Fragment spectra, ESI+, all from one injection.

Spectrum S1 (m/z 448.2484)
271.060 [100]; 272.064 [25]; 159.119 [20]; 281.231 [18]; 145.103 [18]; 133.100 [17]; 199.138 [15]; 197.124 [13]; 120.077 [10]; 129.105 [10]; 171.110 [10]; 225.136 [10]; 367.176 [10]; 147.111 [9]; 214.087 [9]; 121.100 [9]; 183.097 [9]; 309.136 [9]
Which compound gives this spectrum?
Tentative composition C25H38NO4S+. A better scan would help confirm this. Much of the strong signal is not assigned to this ion. Eluted at 3.5 min.

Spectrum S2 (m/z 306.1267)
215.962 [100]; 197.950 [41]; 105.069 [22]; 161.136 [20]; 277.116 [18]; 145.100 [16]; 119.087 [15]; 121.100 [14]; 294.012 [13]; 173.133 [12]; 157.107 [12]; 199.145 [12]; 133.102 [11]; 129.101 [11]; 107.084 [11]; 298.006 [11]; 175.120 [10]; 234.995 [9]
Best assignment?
Fragments with one fitting formula: 173.133 C13H17+, 157.107 C6H13N4O+, 145.100 C11H13+, 121.100 C9H13+, 105.069 C8H9+. No formula scored well. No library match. Eluted at 3.8 min.

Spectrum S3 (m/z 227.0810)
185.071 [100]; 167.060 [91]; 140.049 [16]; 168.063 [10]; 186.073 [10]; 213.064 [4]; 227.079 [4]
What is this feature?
Tentative composition C13H11N2O2+. The call may need more than this one scan. Eluted at 3.9 min.
Peak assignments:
  140.049 C10H6N+ (loss of C3H5NO2)
  167.060 C11H7N2+ (loss of C2H4O2)
  185.071 C11H9N2O+ (loss of C2H2O)
  227.079 C13H11N2O2+ (precursor)
Structure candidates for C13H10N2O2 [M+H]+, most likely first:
  0.45 methyl 9H-pyrido[3,4-b]indole-3-carboxylate, COC(=O)c1cc2c(cn1)[nH]c1ccccc12
  0.05 COC(=O)c1nccc2c1[nH]c1ccccc12
  0.50 other

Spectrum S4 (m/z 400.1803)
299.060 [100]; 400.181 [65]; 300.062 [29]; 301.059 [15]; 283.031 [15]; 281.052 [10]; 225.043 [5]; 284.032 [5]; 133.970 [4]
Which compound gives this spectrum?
Reads as siloxane background ion. Eluted at 4.9 min.

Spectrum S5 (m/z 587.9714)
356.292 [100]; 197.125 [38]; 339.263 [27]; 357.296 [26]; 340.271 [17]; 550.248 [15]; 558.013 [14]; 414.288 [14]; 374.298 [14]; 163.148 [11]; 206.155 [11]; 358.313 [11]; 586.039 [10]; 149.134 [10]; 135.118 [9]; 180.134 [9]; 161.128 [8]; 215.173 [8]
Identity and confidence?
Fragments with one fitting formula: 163.148 C12H19+, 161.128 C7H17N2O2+. No formula scored well. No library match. Eluted at 5.1 min.

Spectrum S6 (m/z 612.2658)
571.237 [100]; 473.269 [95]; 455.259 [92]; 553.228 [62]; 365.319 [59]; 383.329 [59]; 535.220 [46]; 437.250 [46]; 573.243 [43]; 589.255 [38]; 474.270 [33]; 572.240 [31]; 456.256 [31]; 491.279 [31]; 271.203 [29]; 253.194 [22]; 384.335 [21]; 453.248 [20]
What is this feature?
No formula scored well. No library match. Eluted at 5.5 min.

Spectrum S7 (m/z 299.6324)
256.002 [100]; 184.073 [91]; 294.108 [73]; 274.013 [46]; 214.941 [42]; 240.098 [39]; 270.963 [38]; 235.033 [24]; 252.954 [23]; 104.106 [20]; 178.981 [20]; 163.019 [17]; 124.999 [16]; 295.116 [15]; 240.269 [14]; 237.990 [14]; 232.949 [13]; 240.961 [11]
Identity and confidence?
No formula scored well. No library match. Eluted at 5.8 min.

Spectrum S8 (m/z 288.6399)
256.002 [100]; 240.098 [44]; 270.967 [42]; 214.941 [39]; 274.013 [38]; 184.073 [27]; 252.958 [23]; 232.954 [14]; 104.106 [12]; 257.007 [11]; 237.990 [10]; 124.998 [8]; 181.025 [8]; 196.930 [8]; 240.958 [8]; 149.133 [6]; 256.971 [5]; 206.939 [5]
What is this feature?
No formula scored well. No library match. Eluted at 6.1 min.

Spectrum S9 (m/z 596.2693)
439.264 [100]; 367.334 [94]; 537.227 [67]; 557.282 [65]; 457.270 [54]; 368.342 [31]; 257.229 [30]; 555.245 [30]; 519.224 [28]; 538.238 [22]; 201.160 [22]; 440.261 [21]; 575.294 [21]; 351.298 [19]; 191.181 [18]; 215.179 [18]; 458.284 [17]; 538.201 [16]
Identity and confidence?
No formula scored well. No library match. Eluted at 6.1 min.

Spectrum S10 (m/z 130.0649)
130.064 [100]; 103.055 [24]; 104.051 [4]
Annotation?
Tentative composition C9H8N+. A better scan would help confirm this. Eluted at 6.8 min.
Peak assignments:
  103.055 C8H7+ (loss of HCN)
  130.064 C9H8N+ (precursor)

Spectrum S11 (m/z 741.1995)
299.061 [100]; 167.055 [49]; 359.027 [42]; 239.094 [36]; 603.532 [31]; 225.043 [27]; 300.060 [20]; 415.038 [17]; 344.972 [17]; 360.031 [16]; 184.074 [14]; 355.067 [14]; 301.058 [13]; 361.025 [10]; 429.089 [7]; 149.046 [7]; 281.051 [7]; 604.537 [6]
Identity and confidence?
Reads as siloxane background ion. Eluted at 9.0 min.

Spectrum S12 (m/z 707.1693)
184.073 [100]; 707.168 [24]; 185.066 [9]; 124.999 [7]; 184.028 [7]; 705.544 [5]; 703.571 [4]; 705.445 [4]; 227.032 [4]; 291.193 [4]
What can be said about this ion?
Candidate ion formulas, none certain: C30H37NaO16P+, score 0.20. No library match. Eluted at 9.2 min.

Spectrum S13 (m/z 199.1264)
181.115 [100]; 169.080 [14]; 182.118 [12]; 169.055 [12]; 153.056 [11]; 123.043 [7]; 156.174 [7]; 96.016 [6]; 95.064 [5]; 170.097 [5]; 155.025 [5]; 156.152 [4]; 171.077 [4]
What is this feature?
Losses from the precursor: H2O to 181.115. No formula scored well. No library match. Eluted at 10.1 min.

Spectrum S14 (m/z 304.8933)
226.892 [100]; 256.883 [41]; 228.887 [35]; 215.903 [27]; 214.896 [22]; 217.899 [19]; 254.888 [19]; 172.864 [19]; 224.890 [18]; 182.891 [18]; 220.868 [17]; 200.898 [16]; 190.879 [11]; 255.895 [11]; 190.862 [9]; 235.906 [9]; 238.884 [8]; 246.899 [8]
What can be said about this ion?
Reads as inorganic or metal-containing ion. Eluted at 12.3 min.

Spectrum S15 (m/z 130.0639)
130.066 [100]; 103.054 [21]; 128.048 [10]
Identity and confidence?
Ion formula C9H8N+; adduct and structure open. Eluted at 12.7 min.
Peak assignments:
  103.054 C8H7+ (loss of HCN)
  130.066 C9H8N+ (precursor)

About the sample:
Source given for the study: animalia
Acquired on: maXis
Preparation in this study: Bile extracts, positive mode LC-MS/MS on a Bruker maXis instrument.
Material: bile
Method: positive mode LC-MS/MS, maXis
Project: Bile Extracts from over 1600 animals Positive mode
Tags: Bile Acids, Animals, Bile Salts
